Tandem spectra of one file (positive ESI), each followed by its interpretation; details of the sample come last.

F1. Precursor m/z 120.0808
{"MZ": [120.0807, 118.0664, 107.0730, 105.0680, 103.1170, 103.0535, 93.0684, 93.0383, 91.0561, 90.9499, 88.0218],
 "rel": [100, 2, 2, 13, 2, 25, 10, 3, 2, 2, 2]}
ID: Tentative composition C8H10N+. A better scan would help confirm this. RT 76 s.

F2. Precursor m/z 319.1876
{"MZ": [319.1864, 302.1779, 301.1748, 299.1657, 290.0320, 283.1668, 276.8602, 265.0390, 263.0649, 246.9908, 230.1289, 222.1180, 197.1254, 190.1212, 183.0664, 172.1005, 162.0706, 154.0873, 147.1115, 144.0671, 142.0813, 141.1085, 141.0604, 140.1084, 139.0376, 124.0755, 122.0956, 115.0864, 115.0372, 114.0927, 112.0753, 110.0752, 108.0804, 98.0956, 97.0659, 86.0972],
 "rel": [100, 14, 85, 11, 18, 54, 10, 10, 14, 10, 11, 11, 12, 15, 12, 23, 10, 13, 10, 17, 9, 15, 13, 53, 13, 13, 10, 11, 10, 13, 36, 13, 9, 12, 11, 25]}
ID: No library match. Formula: undetermined. Mass differences fit 2 H2O to 283.1668. Fragments with one fitting formula: 124.0755 C7H10NO+, 115.0864 C5H11N2O+, 108.0804 C7H10N+. RT 83 s.

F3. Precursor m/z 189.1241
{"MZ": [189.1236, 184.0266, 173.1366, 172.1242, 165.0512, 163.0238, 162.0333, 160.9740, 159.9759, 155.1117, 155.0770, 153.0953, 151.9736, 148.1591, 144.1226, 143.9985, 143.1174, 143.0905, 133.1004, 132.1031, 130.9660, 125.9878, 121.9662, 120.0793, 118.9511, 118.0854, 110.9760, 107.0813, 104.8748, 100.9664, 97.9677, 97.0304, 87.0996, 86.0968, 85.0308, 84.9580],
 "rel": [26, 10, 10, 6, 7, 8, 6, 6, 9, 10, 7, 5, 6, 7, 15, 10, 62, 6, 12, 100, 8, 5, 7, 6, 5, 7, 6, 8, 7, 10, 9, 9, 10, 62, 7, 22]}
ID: Ion formula C8H17N2O3+; adduct and structure open. RT 77 s.

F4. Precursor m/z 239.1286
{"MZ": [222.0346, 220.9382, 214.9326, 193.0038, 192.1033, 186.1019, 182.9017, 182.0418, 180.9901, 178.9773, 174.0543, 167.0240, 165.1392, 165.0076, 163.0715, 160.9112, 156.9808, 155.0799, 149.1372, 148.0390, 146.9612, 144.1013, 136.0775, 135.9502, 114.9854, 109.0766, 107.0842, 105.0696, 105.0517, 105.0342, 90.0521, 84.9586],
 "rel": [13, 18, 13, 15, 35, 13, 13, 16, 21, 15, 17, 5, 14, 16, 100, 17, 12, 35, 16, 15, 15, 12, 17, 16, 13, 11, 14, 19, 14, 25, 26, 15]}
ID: Ion formula C13H19O4+; adduct and structure open. A better scan would help confirm this. Much of the strong signal is not assigned to this ion. RT 75 s.

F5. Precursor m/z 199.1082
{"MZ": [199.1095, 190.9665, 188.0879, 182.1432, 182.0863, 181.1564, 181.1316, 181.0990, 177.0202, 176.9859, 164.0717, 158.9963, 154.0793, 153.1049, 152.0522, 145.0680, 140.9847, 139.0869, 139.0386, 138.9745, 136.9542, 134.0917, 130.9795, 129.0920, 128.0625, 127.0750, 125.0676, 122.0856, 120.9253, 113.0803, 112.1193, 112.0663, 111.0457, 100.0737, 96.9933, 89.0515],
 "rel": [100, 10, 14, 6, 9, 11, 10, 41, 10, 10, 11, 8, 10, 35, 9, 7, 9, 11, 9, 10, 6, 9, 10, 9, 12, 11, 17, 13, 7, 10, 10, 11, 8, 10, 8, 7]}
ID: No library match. Formula: undetermined. Mass differences fit H2O + NH3 to 164.0717, C2H4O2 to 139.0869. Fragments with one fitting formula: 139.0869 C7H11N2O+. RT 81 s.

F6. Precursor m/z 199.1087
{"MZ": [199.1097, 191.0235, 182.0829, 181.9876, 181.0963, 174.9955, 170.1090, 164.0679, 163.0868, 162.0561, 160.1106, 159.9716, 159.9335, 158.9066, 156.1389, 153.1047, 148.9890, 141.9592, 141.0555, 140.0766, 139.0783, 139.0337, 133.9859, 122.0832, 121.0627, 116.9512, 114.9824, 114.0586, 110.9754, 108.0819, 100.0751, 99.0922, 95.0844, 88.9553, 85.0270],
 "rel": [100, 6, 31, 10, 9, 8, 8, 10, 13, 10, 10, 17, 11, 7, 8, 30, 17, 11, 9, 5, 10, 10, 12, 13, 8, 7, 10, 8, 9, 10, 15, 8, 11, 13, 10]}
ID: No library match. Formula: undetermined. Mass differences fit NH3 to 182.0829, 2 H2O to 163.0868. Fragments with one fitting formula: 99.0922 C5H11N2+. RT 83 s.

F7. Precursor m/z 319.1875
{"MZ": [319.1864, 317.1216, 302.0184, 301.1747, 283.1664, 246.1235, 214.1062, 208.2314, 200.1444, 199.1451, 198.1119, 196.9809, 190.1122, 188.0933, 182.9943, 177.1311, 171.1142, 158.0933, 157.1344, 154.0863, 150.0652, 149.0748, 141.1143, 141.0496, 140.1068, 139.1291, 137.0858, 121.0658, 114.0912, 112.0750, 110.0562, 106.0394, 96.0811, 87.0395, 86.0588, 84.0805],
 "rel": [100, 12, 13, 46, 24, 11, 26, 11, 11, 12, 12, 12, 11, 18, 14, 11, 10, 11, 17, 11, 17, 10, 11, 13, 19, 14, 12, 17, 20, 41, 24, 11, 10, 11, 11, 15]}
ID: Tentative composition C14H27N2O6+. Another ion of the same compound would help confirm this. RT 78 s.

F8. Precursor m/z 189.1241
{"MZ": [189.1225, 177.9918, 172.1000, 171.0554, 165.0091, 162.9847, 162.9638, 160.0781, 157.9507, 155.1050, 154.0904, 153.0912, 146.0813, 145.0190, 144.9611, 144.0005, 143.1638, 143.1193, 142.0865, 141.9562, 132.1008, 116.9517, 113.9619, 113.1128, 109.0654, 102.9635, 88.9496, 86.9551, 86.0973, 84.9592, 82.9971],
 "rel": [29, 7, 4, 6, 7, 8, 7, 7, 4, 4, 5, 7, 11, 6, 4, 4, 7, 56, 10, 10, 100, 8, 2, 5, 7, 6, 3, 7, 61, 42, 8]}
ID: Tentatively Gly-Leu, CC(C)CC(NC(=O)CN)C(=O)O or a related isomer (C8H16N2O3, [M+H]+). RT 76 s.

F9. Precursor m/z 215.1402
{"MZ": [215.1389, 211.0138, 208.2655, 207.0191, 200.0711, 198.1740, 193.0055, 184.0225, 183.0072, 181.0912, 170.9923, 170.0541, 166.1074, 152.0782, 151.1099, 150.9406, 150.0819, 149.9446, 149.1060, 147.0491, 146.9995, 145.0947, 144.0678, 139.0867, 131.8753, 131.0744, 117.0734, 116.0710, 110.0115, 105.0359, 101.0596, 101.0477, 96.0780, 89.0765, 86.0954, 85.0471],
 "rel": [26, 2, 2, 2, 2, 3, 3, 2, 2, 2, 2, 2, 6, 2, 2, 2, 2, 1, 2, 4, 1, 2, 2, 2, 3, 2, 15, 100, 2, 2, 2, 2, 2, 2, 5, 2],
 "ann": ["C10H19N2O3+ (precursor)", "", "", "", "", "", "", "", "", "", "", "", "", "", "", "", "", "", "", "", "", "", "", "", "", "", "", "C5H10NO2+ (loss of C5H9NO)", "", "", "", "", "", "", "", ""]}
ID: Tentative composition C10H19N2O3+. Confidence 0.55. RT 84 s.
Chance of each structure for C10H18N2O3 [M+H]+: 13% Valylproline, CC(C)C(N)C(=O)N1CCCC1C(=O)O; 87% not listed

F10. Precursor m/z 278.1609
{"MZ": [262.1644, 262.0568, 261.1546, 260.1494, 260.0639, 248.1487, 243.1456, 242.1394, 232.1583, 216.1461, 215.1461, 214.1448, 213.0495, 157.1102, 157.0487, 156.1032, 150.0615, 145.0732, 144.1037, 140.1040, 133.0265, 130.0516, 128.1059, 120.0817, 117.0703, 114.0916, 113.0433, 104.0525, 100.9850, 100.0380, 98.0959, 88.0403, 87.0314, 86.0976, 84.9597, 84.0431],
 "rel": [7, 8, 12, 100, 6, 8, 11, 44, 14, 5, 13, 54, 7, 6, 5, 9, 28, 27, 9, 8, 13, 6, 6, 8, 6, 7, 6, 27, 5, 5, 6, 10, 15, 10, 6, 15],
 "ann": ["", "", "", "C12H22NO5+ (loss of H2O)", "", "C11H22NO5+ (loss of CH2O)", "", "C12H20NO4+ (loss of 2 H2O)", "", "", "", "C11H20NO3+ (loss of CH2O2 + H2O)", "", "", "", "", "", "", "", "", "", "", "", "C8H10N+", "C9H9+", "C6H12NO+", "", "", "", "", "C6H12N+", "C3H6NO2+", "", "", "", ""]}
ID: Likely formula C12H23NO6 ([M+H]+, ion C12H24NO6+). Class: Carboxylic acids and derivatives. Confidence 0.75. RT 75 s.

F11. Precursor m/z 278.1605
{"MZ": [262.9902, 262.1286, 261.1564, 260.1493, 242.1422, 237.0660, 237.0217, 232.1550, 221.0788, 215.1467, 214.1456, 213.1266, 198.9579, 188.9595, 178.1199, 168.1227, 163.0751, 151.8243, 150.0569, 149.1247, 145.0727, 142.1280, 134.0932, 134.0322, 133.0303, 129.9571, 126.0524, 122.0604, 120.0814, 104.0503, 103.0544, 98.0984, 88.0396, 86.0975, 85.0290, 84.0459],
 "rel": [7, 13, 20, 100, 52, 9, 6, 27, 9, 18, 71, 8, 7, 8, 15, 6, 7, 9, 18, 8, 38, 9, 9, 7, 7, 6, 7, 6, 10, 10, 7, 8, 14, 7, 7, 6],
 "ann": ["", "C11H20NO6+ (loss of CH4)", "", "C12H22NO5+ (loss of H2O)", "", "", "", "C11H22NO4+ (loss of CH2O2)", "", "", "", "", "", "", "", "", "C10H11O2+", "", "", "", "", "", "", "", "", "", "", "C7H8NO+", "C8H10N+", "C7H6N+", "C8H7+", "", "C3H6NO2+", "C5H12N+", "C4H5O2+", ""]}
ID: Tentative composition C12H24NO6+. Confidence 0.79. RT 76 s.

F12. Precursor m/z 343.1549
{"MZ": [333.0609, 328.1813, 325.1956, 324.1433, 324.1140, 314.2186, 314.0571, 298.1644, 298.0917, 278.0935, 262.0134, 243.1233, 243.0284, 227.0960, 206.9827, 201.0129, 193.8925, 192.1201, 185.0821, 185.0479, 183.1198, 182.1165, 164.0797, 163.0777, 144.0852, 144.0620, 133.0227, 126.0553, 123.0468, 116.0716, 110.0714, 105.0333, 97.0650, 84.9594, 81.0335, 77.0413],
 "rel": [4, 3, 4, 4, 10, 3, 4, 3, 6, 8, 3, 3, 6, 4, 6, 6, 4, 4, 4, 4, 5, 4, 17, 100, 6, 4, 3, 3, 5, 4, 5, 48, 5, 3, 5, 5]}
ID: Ion formula C20H23O5+; adduct and structure open. Much of the strong signal is not assigned to this ion. RT 80 s.

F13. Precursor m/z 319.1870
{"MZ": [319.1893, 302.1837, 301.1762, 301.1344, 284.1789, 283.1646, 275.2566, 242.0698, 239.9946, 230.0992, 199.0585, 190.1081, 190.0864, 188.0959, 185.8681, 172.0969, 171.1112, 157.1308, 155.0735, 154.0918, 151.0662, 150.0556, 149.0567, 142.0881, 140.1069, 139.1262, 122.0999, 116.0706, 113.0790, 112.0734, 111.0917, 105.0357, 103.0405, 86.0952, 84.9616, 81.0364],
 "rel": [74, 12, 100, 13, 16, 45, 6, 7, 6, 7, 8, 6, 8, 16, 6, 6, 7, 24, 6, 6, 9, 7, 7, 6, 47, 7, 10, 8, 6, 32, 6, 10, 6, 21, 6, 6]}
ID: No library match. Ranked ion formulas (unconfirmed): C14H27N2O6+, score 0.86. If right, neutral C14H26N2O6, [M+H]+. If C14H27N2O6+: fragment formulas: 301.1762 C14H25N2O5+, 283.1646 C14H23N2O4+, 190.1081 C8H16NO4+, 190.0864 C11H12NO2+, 172.0969 C8H14NO3+, 150.0556 C8H8NO2+, 149.0567 C4H9N2O4+, 140.1069 C8H14NO+, 116.0706 C5H10NO2+, 111.0917 C6H11N2+. Mass differences fit H2O to 301.1762, 2 H2O to 283.1646. RT 80 s.

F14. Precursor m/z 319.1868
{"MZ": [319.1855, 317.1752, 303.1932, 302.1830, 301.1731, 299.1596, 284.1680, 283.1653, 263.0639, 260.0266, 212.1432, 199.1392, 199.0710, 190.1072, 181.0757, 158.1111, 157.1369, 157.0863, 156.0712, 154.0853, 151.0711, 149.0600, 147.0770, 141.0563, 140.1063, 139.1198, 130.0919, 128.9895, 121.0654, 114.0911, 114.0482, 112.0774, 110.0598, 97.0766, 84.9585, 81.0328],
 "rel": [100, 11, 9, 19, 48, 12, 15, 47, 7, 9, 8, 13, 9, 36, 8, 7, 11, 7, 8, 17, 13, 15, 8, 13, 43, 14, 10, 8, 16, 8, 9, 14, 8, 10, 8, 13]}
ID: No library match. Formula: undetermined. Mass differences fit 2 H2O to 283.1653. Fragments with one fitting formula: 157.0863 C8H13O3+, 147.0770 C5H11N2O3+, 121.0654 C8H9O+, 114.0911 C6H12NO+, 97.0766 C5H9N2+. RT 85 s.

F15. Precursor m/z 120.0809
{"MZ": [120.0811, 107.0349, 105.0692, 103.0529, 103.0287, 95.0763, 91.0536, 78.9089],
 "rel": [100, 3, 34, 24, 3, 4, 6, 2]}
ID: Tentative composition C8H10N+. Possibly formed in the source. RT 77 s.

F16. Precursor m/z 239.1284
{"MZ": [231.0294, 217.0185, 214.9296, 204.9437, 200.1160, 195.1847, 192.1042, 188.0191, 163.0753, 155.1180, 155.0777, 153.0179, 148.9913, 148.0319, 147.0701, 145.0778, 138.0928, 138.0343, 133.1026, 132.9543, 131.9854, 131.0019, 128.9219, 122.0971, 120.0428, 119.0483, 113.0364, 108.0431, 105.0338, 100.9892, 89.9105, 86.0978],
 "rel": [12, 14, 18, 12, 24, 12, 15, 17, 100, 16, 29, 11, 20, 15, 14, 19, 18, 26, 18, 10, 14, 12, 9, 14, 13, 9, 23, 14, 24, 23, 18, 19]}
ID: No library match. Formula: undetermined. Fragments with one fitting formula: 122.0971 C8H12N+. RT 80 s.

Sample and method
Species: Homo sapiens
Acquired on: maXis
Clinical group: rotavirus vaccine responder
Cesarean delivery: No
Treatment: antibiotic use: <1 month
Extract: 90% ethanol
Material: stool
Study: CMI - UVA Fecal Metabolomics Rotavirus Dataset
